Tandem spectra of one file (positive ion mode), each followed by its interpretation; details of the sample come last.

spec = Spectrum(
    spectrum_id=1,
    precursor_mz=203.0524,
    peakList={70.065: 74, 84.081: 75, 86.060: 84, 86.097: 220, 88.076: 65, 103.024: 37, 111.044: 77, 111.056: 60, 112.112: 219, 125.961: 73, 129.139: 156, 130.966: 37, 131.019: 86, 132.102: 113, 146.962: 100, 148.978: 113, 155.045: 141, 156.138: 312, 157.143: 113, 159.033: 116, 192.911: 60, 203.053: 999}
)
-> By mass alone: 155.045 C6H7N2O3+, 111.056 C5H7N2O+. No confident formula. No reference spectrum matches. It comes off at 3.3 min.

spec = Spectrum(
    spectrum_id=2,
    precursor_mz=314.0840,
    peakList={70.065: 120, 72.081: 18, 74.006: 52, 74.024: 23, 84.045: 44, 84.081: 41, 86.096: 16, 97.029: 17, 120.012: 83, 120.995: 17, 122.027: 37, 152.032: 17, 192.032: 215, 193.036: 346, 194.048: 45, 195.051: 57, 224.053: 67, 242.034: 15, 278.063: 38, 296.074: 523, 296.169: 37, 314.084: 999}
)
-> Precursor loses H2O to 296.074. By mass alone: 84.081 C5H10N+, 84.045 C4H6NO+, 70.065 C4H8N+. No confident formula. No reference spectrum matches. It comes off at 3.6 min.

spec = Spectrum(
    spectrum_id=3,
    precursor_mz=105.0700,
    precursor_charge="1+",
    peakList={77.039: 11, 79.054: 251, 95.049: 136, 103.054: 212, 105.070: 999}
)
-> The ion is C8H9+. It comes off at 3.5 min.

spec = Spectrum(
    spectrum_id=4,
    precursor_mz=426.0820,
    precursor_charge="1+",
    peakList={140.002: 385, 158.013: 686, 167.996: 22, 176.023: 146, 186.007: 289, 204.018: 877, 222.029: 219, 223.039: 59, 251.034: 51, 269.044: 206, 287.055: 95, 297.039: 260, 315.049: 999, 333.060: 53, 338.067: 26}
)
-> Likely metal adduct ion. (p = 0.50). It comes off at 3.1 min.

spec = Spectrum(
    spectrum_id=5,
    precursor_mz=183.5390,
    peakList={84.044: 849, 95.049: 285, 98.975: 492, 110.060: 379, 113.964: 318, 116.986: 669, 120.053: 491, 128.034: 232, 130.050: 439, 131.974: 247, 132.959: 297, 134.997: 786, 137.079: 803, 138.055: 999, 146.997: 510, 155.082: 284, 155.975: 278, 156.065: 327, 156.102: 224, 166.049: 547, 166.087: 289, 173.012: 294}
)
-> No confident formula. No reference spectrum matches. It comes off at 3.2 min.

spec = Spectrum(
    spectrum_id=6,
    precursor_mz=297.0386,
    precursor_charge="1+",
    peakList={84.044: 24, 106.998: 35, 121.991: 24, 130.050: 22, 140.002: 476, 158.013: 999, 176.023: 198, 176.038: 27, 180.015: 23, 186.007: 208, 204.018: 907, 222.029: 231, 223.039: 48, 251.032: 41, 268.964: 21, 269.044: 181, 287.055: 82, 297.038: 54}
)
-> Likely calcium adduct ion: CaC10H13N2O6+. (p = 0.70). It comes off at 3.1 min.

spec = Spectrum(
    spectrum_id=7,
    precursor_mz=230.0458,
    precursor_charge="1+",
    peakList={70.065: (46, "C4H8N+ (loss of C3H5NaO4S)"), 84.045: (279, "C4H6NO+ (loss of C3H7NaO3S)"), 86.060: (81, "C4H8NO+ (loss of C3H5NaO3S)"), 97.028: (56, "C5H5O2+ (loss of C2H8NNaO2S)"), 98.060: (90, "C5H8NO+ (loss of C2H5NaO3S)"), 102.055: (56, "C4H8NO2+ (loss of C3H5NaO2S)"), 113.964: (52, "C3NO2S+ (loss of C4H13NaO2)"), 122.058: (57, "C5H9NNaO+ (loss of C2H4O3S)"), 130.050: (105, "C5H8NO3+ (loss of C2H5NaOS)"), 131.974: (41, "C3H2NO3S+ (loss of C4H11NaO)"), 139.024: 138, 155.974: 64, 158.012: 69, 166.048: (999, "C6H9NNaO3+ (loss of CH4OS)"), 173.985: 70, 183.113: 35, 188.036: (41, "C5H11NNaO3S+ (loss of C2H2O)"), 194.081: 41, 201.980: 62, 204.018: 75, 207.025: 77, 230.046: (677, "C7H13NNaO4S+ precursor")}
)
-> Likely formula C7H13NO4S ([M+Na]+, ion C7H13NNaO4S+). Likely class: Carboxylic acids and derivatives. A better scan would help confirm this. (p = 0.92). It comes off at 3.3 min.
Ranked candidates for C7H13NO4S [M+Na]+: N-Acetylmethionine sulfoxide, CC(=O)NC(CCS(C)=O)C(=O)O (0.40); something else (0.60)

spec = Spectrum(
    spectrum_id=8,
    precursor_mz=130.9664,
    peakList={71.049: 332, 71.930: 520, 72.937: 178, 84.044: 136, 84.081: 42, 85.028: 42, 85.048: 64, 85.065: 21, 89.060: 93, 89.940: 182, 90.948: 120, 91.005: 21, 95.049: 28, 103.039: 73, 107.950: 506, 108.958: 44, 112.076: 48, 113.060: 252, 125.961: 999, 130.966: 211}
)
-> Likely inorganic or metal-containing ion. (p = 0.80). It comes off at 3.0 min.

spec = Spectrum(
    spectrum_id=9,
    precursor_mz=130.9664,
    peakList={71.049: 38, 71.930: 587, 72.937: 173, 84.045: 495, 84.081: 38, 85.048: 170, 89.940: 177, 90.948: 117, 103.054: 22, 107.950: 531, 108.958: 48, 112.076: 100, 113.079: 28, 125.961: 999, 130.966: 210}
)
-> Likely iron adduct ion: FeC2H5NO2+. (p = 0.97). It comes off at 3.3 min.

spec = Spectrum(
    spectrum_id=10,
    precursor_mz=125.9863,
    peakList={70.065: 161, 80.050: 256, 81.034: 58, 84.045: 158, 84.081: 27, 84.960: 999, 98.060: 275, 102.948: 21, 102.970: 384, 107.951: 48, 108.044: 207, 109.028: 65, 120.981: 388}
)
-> Likely calcium adduct ion: CaC3H4NO2+. (p = 0.65). It comes off at 3.5 min.

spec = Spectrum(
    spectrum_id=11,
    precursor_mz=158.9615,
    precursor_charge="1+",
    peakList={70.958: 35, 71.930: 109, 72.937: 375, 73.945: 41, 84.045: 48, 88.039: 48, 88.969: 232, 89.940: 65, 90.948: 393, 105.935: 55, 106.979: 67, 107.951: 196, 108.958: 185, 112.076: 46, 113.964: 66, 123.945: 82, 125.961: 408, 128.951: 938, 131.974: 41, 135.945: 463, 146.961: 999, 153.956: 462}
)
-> Likely inorganic or metal-containing ion. (p = 0.80). It comes off at 3.6 min.

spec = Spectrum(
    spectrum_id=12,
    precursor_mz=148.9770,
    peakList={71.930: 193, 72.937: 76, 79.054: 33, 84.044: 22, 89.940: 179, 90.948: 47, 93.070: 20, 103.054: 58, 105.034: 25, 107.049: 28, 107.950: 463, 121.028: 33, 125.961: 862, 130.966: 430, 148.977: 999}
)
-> Likely iron adduct ion: FeC2H7NO3+. (p = 0.97). It comes off at 3.4 min.

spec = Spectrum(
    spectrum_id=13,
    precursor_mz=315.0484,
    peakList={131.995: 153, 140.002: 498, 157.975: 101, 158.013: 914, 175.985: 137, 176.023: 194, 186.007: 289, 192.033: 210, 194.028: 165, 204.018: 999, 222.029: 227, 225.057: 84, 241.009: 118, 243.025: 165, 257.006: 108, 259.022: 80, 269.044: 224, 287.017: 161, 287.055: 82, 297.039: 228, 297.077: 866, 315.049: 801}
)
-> Precursor loses C2H4 to 287.017, CH2O2 to 269.044. No confident formula. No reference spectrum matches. It comes off at 3.1 min.

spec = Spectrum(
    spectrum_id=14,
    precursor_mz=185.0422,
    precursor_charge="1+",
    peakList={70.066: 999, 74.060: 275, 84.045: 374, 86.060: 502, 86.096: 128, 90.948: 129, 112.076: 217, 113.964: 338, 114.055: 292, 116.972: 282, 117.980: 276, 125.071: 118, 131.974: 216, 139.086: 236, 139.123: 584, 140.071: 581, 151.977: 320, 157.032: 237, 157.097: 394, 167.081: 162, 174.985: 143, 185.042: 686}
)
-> No confident formula. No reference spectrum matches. It comes off at 3.5 min.

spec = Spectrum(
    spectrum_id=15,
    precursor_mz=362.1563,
    peakList={70.029: (123, "C3H4NO+"), 71.930: 25, 72.937: 21, 74.024: (62, "C2H4NO2+"), 86.097: (999, "C5H12N+"), 88.039: (127, "C3H6NO2+"), 90.948: 28, 115.980: 42, 116.034: (63, "C4H6NO3+"), 134.045: (241, "C4H8NO4+"), 185.056: 22, 203.066: (94, "C7H11N2O5+ (loss of C7H13NO3)"), 216.990: 25, 229.118: (116, "C10H17N2O4+ (loss of C4H7NO4)"), 231.061: 33, 235.002: 21, 249.072: (748, "C8H13N2O7+ (loss of C6H11NO)"), 300.024: 22, 362.152: (74, "C14H24N3O8+ precursor")}
)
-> Tentatively Ile-Asp-Asp, CCC(C)C(N)C(=O)NC(CC(=O)O)C(=O)NC(CC(=O)O)C(=O)O or a related isomer (C14H23N3O8, [M+H]+). (p = 0.51). It comes off at 3.0 min.
Ranked candidates for C14H23N3O8 [M+H]+: Ile-Asp-Asp, CCC(C)C(N)C(=O)NC(CC(=O)O)C(=O)NC(CC(=O)O)C(=O)O (0.04); CC(C)CC(N)C(=O)NC(CC(=O)NC(CC(=O)O)C(=O)O)C(=O)O (in silico) (0.04); Leu-Asp-Asp, CC(C)CC(N)C(=O)NC(CC(=O)O)C(=O)NC(CC(=O)O)C(=O)O (0.03); something else (0.89)

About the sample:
Organism: Ampelomyces
MS platform: Q Exactive
Study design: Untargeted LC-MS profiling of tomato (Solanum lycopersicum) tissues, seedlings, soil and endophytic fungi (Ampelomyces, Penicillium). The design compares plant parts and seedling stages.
Material: fungal Filtrate
Extract: methanol-water (1:1)
Time: 1 month
Method: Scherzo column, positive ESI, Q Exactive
Title: Tomato Endophyte Positive Mode
Accession: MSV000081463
